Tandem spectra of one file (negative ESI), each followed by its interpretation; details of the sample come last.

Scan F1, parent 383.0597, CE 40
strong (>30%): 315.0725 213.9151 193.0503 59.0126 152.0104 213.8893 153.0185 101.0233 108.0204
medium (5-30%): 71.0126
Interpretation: The ion is C14H16NaO11-. Another ion of the same compound would help confirm this. The spectrum may be mixed. Eluted at 5.0 min.

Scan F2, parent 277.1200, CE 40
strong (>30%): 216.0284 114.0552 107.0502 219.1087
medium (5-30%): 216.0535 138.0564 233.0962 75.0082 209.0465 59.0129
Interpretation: Formula: undetermined. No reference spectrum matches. The spectrum may be mixed. Eluted at 5.0 min.

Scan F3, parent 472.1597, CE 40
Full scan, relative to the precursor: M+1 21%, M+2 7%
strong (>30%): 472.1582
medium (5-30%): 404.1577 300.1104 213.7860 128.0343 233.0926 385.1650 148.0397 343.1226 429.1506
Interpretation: Losses from the precursor: HNCO to 429.1506. Formula: undetermined. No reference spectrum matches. Eluted at 5.0 min.

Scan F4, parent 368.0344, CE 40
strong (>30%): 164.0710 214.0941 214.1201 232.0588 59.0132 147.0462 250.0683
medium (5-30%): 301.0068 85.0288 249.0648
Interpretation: Formula: undetermined. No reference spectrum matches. The spectrum may be mixed. Eluted at 5.0 min.

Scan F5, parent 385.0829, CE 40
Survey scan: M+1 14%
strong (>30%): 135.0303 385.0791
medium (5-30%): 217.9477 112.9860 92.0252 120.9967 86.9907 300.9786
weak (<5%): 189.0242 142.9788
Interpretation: Formula candidates: C14H17N4O7S- (score 0.17, explains 58%). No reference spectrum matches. Eluted at 5.0 min.

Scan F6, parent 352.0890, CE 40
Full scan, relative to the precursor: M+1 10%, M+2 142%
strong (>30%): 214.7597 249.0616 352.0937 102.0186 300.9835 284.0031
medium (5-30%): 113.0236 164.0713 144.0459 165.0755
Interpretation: Formula: undetermined. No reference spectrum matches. Eluted at 5.0 min.

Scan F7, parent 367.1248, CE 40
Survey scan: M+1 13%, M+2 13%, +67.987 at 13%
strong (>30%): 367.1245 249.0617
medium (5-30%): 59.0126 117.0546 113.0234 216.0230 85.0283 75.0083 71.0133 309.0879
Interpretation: Formula: undetermined. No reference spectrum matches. Eluted at 5.0 min.

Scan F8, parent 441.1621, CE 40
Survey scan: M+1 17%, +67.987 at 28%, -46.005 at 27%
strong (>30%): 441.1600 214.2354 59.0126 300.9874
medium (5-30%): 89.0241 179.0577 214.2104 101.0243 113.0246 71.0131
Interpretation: Best ion formula, uncertain: C17H29O13-. Eluted at 4.9 min.

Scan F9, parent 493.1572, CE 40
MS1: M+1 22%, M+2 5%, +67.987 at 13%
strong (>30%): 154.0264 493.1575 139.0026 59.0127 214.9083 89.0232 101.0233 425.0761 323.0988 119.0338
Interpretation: Formula: undetermined. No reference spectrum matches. Eluted at 5.0 min.

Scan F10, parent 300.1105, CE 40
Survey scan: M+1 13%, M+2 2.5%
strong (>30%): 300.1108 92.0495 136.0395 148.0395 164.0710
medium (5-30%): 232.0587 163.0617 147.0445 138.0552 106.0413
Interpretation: Formula: undetermined. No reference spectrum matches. Eluted at 5.0 min.

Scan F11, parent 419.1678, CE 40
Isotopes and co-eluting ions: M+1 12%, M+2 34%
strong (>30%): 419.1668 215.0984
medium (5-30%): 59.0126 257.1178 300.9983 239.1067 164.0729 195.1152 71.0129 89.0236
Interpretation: Formula: undetermined. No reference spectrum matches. Eluted at 5.0 min.

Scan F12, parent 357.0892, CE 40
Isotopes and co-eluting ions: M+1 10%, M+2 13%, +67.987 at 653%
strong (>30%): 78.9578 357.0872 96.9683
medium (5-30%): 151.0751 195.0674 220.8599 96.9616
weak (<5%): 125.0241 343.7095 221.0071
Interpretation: Best ion formula, uncertain: C11H22N2O7PS-. Estimated probability 0.87. Eluted at 5.0 min.
Peaks: 78.9578 = O3P- | 96.9683 = H2O4P- | 151.0751 = C9H11O2- | 357.0872 = C11H22N2O7PS- (precursor)

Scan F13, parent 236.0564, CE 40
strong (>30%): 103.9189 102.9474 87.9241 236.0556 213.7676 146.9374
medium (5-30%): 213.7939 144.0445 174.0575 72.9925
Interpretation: Best ion formula, uncertain: C11H10NO5-. Much of the strong signal is not assigned to this ion. The spectrum may be mixed. Eluted at 5.0 min.

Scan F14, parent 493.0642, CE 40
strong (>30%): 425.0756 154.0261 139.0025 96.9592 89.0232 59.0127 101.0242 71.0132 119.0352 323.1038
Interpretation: Best ion formula, uncertain: C16H22NaO14S-. Another ion of the same compound would help confirm this. Estimated probability 0.54. The spectrum may be mixed. Eluted at 5.0 min.
Peaks: 59.0127 = C2H3O2- | 71.0132 = C3H3O2- | 89.0232 = C3H5O3- | 96.9592 = HO4S- | 101.0242 = C4H5O3- | 154.0261 = C7H6O4-•

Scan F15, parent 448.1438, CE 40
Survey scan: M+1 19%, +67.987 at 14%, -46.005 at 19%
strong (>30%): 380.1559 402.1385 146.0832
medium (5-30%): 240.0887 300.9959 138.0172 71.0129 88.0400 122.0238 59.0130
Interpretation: The ion is C16H27NNaO12-. Another ion of the same compound would help confirm this. Eluted at 5.0 min.

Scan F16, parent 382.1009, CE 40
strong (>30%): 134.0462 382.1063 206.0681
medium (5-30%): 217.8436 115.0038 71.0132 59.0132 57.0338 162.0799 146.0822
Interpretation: Losses from the precursor: C6H8O6 to 206.0681. Formula: undetermined. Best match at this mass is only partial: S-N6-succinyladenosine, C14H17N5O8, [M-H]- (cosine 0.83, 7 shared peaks). The spectrum may be mixed. Eluted at 5.0 min.

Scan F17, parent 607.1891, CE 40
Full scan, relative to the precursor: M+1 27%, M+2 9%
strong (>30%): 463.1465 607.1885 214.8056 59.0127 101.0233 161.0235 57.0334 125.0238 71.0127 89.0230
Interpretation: Formula: undetermined. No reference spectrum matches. Eluted at 5.0 min.

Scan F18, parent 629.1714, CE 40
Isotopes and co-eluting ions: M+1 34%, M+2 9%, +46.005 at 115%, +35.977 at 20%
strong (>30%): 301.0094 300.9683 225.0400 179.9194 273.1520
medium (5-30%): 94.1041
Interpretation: Best ion formula, uncertain: C25H34NaO17-. Another ion of the same compound would help confirm this. Eluted at 5.0 min.

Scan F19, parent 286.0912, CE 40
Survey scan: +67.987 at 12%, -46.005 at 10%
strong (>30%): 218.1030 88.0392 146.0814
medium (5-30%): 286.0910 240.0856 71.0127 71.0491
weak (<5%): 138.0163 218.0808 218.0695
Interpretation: The ion is C10H17NNaO7-. Another ion of the same compound would help confirm this. Estimated probability 0.98. Eluted at 5.0 min.
Peaks: 71.0127 = C3H3O2- | 71.0491 = C4H7O- | 88.0392 = C3H6NO2- (loss of C7H11NaO5) | 138.0163 = C4H5NNaO3- (loss of C6H12O4) | 146.0814 = C6H12NO3- (loss of C4H5NaO4) | 286.0910 = C10H17NNaO7- (precursor)

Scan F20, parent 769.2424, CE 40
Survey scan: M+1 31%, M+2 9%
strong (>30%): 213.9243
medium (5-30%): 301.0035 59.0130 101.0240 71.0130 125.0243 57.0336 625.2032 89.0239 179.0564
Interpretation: Formula: undetermined. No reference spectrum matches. Eluted at 5.0 min.

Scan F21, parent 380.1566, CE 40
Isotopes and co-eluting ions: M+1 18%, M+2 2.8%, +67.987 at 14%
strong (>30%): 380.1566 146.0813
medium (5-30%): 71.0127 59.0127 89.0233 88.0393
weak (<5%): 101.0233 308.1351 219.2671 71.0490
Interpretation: Formula: undetermined. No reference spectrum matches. Eluted at 5.0 min.

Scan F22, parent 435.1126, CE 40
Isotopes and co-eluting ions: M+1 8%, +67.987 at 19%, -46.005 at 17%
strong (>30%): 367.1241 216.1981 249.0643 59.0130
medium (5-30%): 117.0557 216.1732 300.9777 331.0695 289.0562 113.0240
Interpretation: Formula: undetermined. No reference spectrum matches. Eluted at 5.0 min.

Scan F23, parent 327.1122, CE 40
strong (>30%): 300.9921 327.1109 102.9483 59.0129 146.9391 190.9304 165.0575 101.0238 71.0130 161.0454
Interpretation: Best ion formula, uncertain: C12H23O8S-. This scan alone may not settle the call. The spectrum may be mixed. Eluted at 4.9 min.

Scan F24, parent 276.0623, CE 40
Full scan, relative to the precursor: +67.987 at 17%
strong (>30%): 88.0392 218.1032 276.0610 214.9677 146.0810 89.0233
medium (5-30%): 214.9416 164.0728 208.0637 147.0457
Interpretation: Formula: undetermined. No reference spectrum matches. Eluted at 5.0 min.

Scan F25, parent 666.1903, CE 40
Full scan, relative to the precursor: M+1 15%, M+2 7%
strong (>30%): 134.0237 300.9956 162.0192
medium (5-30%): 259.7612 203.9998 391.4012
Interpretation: Formula candidates: C37H33NO9P- (score 0.32, explains 76%). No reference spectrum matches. Eluted at 5.0 min.

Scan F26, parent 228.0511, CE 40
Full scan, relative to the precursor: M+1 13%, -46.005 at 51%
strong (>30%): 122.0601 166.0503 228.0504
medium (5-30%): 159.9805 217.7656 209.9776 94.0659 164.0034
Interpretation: Best ion formula, uncertain: C9H10NO6-. Estimated probability 0.57. Eluted at 5.0 min.
Peaks: 94.0659 = C6H8N- (loss of C3H2O6) | 122.0601 = C7H8NO- (loss of C2H2O5) | 166.0503 = C8H8NO3- (loss of CH2O3) | 228.0504 = C9H10NO6- (precursor)

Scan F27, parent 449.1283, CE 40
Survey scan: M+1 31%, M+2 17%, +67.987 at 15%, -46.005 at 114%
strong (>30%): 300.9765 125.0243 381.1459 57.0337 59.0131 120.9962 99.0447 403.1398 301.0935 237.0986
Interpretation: Best ion formula, uncertain: C16H24F3O11-. Another ion of the same compound would help confirm this. Much of the strong signal is not assigned to this ion. Eluted at 5.0 min.

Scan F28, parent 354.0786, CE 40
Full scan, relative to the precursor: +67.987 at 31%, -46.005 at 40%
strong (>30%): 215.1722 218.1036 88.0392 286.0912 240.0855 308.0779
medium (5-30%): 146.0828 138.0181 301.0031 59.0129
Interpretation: Formula: undetermined. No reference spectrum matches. Eluted at 5.0 min.

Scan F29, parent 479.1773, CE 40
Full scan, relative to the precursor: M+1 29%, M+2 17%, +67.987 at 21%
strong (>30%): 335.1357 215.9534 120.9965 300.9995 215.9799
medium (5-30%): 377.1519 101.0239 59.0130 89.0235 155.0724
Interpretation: Formula: undetermined. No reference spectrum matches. Eluted at 5.0 min.

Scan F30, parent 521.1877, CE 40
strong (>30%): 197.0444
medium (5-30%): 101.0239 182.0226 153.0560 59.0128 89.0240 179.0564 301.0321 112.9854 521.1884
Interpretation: Formula: undetermined. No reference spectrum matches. The spectrum may be mixed. Eluted at 4.9 min.

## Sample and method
Organism or sample type: Triticum aestivum
MS platform: Thermo Q Exactive HF-X Orbitrap
Study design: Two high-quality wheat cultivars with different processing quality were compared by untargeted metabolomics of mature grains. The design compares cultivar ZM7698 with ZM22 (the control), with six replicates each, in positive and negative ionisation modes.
Extract: 80% methanol
Material: grain
Strain: Zhengmai 7698
Method: negative polarity, C18
This injection: chromatography: Reversed phase; Thermo Hypersil GOLD C18 (100 x 2.1mm, 1.9um)
Data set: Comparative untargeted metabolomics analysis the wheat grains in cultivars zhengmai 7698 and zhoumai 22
